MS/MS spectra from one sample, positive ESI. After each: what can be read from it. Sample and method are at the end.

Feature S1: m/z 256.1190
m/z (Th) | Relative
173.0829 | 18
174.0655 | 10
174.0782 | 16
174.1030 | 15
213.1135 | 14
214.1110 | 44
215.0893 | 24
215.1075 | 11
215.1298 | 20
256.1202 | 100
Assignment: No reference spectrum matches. No confident formula. Losses from the precursor: HNCO to 213.1135. Small ions: 174.0655 C9H8N3O+. tR 11.7 min.

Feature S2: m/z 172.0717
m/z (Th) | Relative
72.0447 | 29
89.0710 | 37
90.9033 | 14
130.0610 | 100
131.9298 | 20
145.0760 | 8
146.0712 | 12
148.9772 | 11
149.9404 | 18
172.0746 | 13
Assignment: Best ion formula, uncertain: C6H10N3O3+. tR 11.7 min.
Peak assignments: m/z 72.0447 C3H6NO+ | m/z 89.0710 C3H9N2O+ loss of C3HNO2 | m/z 130.0610 C4H8N3O2+ loss of C2H2O

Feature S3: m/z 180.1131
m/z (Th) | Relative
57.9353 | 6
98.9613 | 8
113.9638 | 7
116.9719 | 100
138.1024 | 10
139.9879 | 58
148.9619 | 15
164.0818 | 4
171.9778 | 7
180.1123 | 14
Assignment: Best ion formula, uncertain: C9H14N3O+. A better scan would help confirm this. Much of the strong signal is not assigned to this ion. tR 11.7 min.

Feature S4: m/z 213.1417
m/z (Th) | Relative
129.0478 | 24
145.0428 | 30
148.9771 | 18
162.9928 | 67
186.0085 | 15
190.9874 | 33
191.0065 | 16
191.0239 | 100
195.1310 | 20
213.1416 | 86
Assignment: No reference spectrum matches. No confident formula. Losses from the precursor: H2O to 195.1310. tR 11.8 min.

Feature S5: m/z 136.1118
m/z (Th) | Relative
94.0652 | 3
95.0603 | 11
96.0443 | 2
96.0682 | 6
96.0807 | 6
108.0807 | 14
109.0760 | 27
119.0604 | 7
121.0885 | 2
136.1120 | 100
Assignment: Ion formula C9H14N+; adduct and structure open. tR 11.8 min.

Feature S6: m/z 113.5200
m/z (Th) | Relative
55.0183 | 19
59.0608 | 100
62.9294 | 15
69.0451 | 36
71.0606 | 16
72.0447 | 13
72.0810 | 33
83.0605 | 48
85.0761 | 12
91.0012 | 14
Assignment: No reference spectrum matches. No confident formula. tR 11.8 min.

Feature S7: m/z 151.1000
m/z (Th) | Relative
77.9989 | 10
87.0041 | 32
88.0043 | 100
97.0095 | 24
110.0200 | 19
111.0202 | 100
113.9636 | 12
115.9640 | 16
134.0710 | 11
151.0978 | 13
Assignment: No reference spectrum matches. No confident formula. tR 11.8 min.

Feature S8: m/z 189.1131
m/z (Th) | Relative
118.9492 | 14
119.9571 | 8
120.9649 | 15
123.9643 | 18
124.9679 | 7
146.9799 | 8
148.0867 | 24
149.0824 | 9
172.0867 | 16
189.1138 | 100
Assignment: Best ion formula, uncertain: C10H13N4+. tR 11.8 min.

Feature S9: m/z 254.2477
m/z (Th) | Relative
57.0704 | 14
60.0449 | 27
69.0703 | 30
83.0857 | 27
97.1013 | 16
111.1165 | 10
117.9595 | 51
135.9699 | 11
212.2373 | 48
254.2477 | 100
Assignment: Ion formula C16H32NO+; adduct and structure open. tR 11.8 min.
Peak assignments: m/z 57.0704 C4H9+ | m/z 60.0449 C2H6NO+ | m/z 69.0703 C5H9+ | m/z 83.0857 C6H11+ | m/z 97.1013 C7H13+ | m/z 111.1165 C8H15+ | m/z 212.2373 C14H30N+ loss of C2H2O | m/z 254.2477 C16H32NO+ (precursor)
Ranked candidates: N-(3-hydroxytetradecan-2-yl)acetamide, CCCCCCCCCCCC(O)C(C)NC(C)=O as [M+H-H2O]+ 30% | N-[(Z)-tetradec-9-enyl]acetamide, CCCCC=CCCCCCCCCNC(C)=O as [M+H]+ 9% | none of these 61%

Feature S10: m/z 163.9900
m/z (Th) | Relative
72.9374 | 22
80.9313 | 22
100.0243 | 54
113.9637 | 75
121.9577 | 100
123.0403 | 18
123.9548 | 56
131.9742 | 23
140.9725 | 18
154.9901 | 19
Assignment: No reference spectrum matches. No confident formula. tR 11.8 min.

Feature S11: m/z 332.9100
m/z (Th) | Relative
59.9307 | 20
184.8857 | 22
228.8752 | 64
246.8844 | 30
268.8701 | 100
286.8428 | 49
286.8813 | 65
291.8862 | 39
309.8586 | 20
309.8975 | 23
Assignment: Likely inorganic or metal-containing ion. tR 11.9 min.

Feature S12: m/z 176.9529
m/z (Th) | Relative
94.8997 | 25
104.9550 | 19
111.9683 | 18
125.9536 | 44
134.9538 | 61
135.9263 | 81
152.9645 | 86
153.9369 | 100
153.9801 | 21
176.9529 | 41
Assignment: Likely inorganic or metal-containing ion. tR 11.9 min.

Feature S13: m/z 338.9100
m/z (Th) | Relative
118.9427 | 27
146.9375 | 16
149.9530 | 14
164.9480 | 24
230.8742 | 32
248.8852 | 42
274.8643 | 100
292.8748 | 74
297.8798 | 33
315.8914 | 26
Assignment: Likely inorganic or metal-containing ion. tR 11.9 min.

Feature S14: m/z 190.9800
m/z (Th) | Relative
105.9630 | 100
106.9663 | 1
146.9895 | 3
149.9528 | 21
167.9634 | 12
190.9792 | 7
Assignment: Likely inorganic or metal-containing ion. tR 11.9 min.

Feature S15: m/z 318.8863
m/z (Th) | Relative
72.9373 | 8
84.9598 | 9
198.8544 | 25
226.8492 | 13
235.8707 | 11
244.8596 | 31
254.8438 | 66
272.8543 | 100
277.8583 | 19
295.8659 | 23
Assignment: Likely inorganic or metal-containing ion. tR 12.0 min.

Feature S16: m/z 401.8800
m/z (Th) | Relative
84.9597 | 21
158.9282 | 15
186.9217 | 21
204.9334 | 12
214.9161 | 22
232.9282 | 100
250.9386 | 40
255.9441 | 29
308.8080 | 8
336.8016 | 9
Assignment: Likely inorganic or metal-containing ion. tR 12.0 min.

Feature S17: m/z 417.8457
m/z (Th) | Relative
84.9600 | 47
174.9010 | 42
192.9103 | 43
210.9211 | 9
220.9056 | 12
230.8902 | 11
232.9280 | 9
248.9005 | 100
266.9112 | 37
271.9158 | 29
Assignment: Likely inorganic or metal-containing ion. tR 12.0 min.

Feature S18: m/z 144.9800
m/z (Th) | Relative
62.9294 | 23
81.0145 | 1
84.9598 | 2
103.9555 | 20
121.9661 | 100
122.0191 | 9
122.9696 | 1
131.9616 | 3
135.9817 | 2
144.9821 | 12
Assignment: Likely inorganic or metal-containing ion. tR 12.0 min.

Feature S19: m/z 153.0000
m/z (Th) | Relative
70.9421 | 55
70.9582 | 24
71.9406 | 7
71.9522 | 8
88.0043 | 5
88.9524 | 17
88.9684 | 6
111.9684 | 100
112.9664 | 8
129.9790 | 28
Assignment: Likely inorganic or metal-containing ion. tR 12.1 min.

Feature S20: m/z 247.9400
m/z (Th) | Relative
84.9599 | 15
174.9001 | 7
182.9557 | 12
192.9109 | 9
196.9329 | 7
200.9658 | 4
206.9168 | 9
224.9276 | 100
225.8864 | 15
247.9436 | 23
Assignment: Likely inorganic or metal-containing ion. tR 12.2 min.

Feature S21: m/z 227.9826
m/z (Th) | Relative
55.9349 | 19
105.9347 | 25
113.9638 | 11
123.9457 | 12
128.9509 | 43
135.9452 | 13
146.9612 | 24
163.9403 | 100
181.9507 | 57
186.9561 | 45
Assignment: Likely inorganic or metal-containing ion. tR 12.2 min.

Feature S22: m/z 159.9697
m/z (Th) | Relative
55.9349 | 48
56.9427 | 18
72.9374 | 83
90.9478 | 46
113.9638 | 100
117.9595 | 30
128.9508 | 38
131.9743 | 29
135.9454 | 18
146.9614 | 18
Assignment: Likely inorganic or metal-containing ion. tR 12.3 min.

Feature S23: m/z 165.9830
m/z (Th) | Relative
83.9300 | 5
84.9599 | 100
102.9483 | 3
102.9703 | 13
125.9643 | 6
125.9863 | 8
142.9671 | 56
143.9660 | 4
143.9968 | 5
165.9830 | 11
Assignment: Likely inorganic or metal-containing ion. tR 12.3 min.

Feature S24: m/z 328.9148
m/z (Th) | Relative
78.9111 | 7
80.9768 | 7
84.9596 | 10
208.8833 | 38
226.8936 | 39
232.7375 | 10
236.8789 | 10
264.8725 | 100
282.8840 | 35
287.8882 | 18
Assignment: Likely inorganic or metal-containing ion. tR 12.4 min.

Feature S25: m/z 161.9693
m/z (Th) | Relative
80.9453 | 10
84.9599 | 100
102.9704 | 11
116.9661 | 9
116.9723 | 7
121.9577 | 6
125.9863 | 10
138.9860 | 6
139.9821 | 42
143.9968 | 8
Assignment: Likely inorganic or metal-containing ion. tR 12.4 min.

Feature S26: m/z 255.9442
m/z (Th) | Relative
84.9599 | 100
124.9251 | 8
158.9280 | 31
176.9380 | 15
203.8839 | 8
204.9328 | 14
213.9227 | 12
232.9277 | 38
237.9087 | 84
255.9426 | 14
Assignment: Likely inorganic or metal-containing ion. tR 12.4 min.

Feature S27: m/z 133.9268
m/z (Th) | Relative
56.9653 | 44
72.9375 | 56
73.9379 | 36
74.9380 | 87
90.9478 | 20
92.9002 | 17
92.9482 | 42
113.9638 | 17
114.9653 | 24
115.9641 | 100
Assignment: Likely inorganic or metal-containing ion. tR 12.5 min.

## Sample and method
Acquired on: Q Exactive
Study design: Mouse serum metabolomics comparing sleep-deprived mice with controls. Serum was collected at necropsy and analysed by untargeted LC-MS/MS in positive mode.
Run type: blank
Method: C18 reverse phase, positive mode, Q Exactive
Dataset: ONR Primary - plasma
